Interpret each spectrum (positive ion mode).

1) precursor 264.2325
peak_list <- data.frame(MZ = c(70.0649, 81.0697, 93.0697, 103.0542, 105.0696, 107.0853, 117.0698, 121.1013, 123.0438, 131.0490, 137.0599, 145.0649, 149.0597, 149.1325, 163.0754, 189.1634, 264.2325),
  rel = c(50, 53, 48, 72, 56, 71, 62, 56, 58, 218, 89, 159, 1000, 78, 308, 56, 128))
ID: Composition C17H30NO+; not identified further. This scan alone may not settle the call. Some main peaks are unassigned, so the spectrum may be mixed. Eluted at 6.2 min.

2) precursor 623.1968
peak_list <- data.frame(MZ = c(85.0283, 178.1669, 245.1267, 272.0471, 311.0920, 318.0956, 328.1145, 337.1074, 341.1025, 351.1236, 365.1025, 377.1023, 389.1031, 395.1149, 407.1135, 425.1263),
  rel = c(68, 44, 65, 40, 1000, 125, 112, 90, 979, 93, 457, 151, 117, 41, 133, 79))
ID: Tentatively COc1ccc(-c2cc(=O)c3c(O)c(C4OC(CO)C(O)C(O)C4OC4OC(CO)C(O)C(O)C4O)c(OC)cc3o2)cc1 or a related isomer (C29H34O15, [M+H]+). Class: Flavonoids. Estimated probability 0.52. Eluted at 6.2 min.
Annotated peaks: m/z 85.0283 C4H5O2+; m/z 311.0920 C18H15O5+; m/z 318.0956 C13H18O9+•; m/z 328.1145 C15H20O8+•; m/z 337.1074 C20H17O5+; m/z 341.1025 C19H17O6+; m/z 351.1236 C21H19O5+; m/z 365.1025 C21H17O6+

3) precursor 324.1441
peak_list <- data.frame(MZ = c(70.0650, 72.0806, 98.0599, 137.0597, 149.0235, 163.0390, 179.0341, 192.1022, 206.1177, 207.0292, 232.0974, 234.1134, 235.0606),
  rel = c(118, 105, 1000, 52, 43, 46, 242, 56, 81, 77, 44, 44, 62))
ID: Likely formula C16H21NO6 ([M+H]+, ion C16H22NO6+). Estimated probability 0.86. Eluted at 6.3 min.
Annotated peaks: m/z 70.0650 C4H8N+; m/z 72.0806 C4H10N+; m/z 98.0599 C5H8NO+; m/z 137.0597 C8H9O2+; m/z 149.0235 C8H5O3+; m/z 163.0390 C9H7O3+; m/z 179.0341 C9H7O4+; m/z 192.1022 C11H14NO2+; m/z 206.1177 C12H16NO2+; m/z 207.0292 C10H7O5+; m/z 232.0974 C13H14NO3+ loss of C3H8O3; m/z 235.0606 C12H11O5+ loss of C4H11NO

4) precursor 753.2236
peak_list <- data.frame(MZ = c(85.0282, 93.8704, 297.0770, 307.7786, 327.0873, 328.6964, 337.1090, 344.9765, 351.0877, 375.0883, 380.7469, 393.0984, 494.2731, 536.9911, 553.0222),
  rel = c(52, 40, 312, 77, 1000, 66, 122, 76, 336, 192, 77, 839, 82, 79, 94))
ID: Likely formula C34H40O19 ([M+H]+, ion C34H41O19+). Eluted at 6.3 min.

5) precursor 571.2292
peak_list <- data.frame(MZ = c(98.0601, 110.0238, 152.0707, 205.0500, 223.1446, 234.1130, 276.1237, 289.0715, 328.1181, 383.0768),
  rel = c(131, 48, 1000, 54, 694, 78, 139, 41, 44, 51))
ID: Candidate ion formulas, none certain: C29H35N2O10+, score 0.30. Fragments with one fitting formula: 152.0707 C8H10NO2+, 98.0601 C5H8NO+. Eluted at 6.4 min.

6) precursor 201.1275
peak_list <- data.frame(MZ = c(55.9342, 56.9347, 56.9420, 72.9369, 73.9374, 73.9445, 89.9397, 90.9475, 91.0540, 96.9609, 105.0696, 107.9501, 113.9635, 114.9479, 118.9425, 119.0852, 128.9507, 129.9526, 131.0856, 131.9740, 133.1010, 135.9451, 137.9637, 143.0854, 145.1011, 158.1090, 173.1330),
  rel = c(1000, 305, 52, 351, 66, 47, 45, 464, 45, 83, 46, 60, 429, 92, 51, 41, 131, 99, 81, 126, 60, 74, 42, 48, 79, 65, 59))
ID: Reads as inorganic or metal-containing ion. Estimated probability 0.80. Eluted at 6.4 min.

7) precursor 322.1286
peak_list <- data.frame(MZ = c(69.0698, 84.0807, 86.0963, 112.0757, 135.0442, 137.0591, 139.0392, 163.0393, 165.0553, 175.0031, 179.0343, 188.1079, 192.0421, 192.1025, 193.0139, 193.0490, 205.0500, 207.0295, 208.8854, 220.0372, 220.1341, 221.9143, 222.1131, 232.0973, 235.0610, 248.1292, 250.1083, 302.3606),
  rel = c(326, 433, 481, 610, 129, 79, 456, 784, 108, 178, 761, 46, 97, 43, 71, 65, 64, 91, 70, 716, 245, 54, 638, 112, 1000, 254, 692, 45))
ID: Likely formula C16H19NO6 ([M+H]+, ion C16H20NO6+). Estimated probability 0.85. Eluted at 6.4 min.
Annotated peaks: m/z 69.0698 C5H9+; m/z 84.0807 C5H10N+; m/z 86.0963 C5H12N+; m/z 112.0757 C6H10NO+; m/z 135.0442 C8H7O2+; m/z 137.0591 C8H9O2+; m/z 139.0392 C7H7O3+; m/z 163.0393 C9H7O3+; m/z 165.0553 C9H9O3+; m/z 179.0343 C9H7O4+; m/z 192.1025 C11H14NO2+; m/z 193.0139 C9H5O5+; m/z 193.0490 C10H9O4+; m/z 205.0500 C11H9O4+; m/z 207.0295 C10H7O5+; m/z 220.0372 C11H8O5+•; m/z 222.1131 C12H16NO3+; m/z 232.0973 C13H14NO3+ loss of C3H6O3

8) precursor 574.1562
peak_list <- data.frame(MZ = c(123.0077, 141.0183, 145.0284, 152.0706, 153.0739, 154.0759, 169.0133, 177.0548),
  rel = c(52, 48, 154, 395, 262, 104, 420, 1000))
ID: Tentative composition C27H28NO13+. Estimated probability 0.66. Eluted at 6.4 min.
Annotated peaks: m/z 141.0183 C6H5O4+; m/z 145.0284 C9H5O2+; m/z 152.0706 C8H10NO2+; m/z 169.0133 C7H5O5+; m/z 177.0548 C10H9O3+

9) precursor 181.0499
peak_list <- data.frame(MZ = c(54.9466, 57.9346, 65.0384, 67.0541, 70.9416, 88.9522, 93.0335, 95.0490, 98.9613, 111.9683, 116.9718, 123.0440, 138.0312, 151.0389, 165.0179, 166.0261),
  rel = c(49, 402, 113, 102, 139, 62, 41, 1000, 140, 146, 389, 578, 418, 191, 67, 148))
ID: Likely formula C9H8O4 ([M+H]+, ion C9H9O4+). Class: Benzodioxoles. Estimated probability 0.89. Eluted at 6.5 min.
Possible structures for C9H8O4 [M+H]+ (probability): 0.34 COc1cc2c(cc1C=O)OCO2; 0.05 4-methoxy-1,3-benzodioxole-5-carbaldehyde, COc1c(C=O)ccc2c1OCO2; 0.04 4-methyl-[1,3]dioxolo[4,5-g][1,3]benzodioxole, Cc1cc2c(c3c1OCO3)OCO2; 0.03 5-methoxy-1,3-benzodioxole-4-carbaldehyde, COc1ccc2c(c1C=O)OCO2; 0.54 not listed
Annotated peaks: m/z 65.0384 C5H5+; m/z 67.0541 C5H7+; m/z 93.0335 C6H5O+ loss of C3H4O3; m/z 95.0490 C6H7O+ loss of C3H2O3; m/z 123.0440 C7H7O2+ loss of C2H2O2; m/z 138.0312 C7H6O3+•; m/z 151.0389 C8H7O3+ loss of CH2O; m/z 165.0179 C8H5O4+ loss of CH4; m/z 166.0261 C8H6O4+•

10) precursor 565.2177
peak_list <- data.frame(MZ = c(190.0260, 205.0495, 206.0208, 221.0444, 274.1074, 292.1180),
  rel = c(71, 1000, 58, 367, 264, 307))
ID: Candidate ion formulas, none certain: C30H33N2O9+, score 0.08. Eluted at 6.6 min.

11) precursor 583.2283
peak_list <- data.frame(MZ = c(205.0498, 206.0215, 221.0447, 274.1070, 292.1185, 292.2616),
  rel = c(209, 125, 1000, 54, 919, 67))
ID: Tentative composition C30H35N2O10+. This ion alone may not settle the call. Estimated probability 0.82. Eluted at 6.6 min.
Annotated peaks: m/z 205.0498 C11H9O4+; m/z 206.0215 C10H6O5+•; m/z 221.0447 C11H9O5+; m/z 274.1070 C15H16NO4+; m/z 292.1185 C15H18NO5+

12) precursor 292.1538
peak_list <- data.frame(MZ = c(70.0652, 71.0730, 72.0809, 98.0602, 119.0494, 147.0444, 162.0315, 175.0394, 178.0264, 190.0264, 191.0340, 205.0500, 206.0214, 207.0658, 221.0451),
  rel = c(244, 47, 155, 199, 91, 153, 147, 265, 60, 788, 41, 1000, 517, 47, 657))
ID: Tentatively COc1cc(C=CC(=O)N2CCCCC2)cc(OC)c1O (C16H21NO4, [M+H]+). This scan alone may not settle the call. Estimated probability 0.55. Eluted at 6.6 min.
Possible structures for C16H21NO4 [M+H]+ (probability): 0.55 COc1cc(C=CC(=O)N2CCCCC2)cc(OC)c1O; 0.45 not listed
Annotated peaks: m/z 70.0652 C4H8N+; m/z 72.0809 C4H10N+; m/z 98.0602 C5H8NO+; m/z 119.0494 C8H7O+; m/z 147.0444 C9H7O2+; m/z 162.0315 C9H6O3+•; m/z 175.0394 C10H7O3+; m/z 190.0264 C10H6O4+•; m/z 191.0340 C10H7O4+; m/z 205.0500 C11H9O4+ loss of C5H13N; m/z 207.0658 C11H11O4+ loss of C5H11N

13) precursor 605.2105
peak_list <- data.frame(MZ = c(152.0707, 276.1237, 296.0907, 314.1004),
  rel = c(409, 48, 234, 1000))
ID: Likely formula C15H17NO5 ([2M+Na]+, ion C30H34N2NaO10+). This ion alone may not settle the call. Estimated probability 0.82. Eluted at 6.6 min.
Annotated peaks: m/z 152.0707 C8H10NO2+; m/z 276.1237 C15H18NO4+; m/z 296.0907 C17H14NO4+; m/z 314.1004 C15H17NNaO5+

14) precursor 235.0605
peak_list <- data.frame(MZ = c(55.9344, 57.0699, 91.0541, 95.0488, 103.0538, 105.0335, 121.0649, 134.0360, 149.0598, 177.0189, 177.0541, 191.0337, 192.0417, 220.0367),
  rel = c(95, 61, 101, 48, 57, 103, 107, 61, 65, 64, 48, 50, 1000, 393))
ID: Likely formula C12H10O5 ([M+H]+, ion C12H11O5+). Estimated probability 0.84. Eluted at 6.7 min.
Annotated peaks: m/z 91.0541 C7H7+; m/z 95.0488 C6H7O+; m/z 103.0538 C8H7+; m/z 105.0335 C7H5O+; m/z 121.0649 C8H9O+; m/z 149.0598 C9H9O2+ loss of C3H2O3; m/z 177.0189 C9H5O4+ loss of C3H6O; m/z 177.0541 C10H9O3+ loss of C2H2O2; m/z 191.0337 C10H7O4+ loss of C2H4O; m/z 192.0417 C10H8O4+•; m/z 220.0367 C11H8O5+•

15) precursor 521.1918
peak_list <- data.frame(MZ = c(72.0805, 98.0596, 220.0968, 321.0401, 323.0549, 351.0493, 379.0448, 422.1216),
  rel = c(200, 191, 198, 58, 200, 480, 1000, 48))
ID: Likely formula C13H15NO4 ([2M+Na]+, ion C26H30N2NaO8+). This ion alone may not settle the call. Estimated probability 0.83. Eluted at 6.7 min.
Annotated peaks: m/z 72.0805 C4H10N+; m/z 98.0596 C5H8NO+; m/z 220.0968 C12H14NO3+; m/z 323.0549 C18H11O6+; m/z 351.0493 C19H11O7+

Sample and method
Organism or sample type: Piper
Acquired on: Orbitrap ID-X
Preparation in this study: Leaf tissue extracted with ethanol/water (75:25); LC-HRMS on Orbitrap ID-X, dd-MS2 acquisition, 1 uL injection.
Material: leaf
Extract: ethanol/water 75:25
Method: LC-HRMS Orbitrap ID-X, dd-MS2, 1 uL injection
Project: Piper Plants LC-HRMS Screening
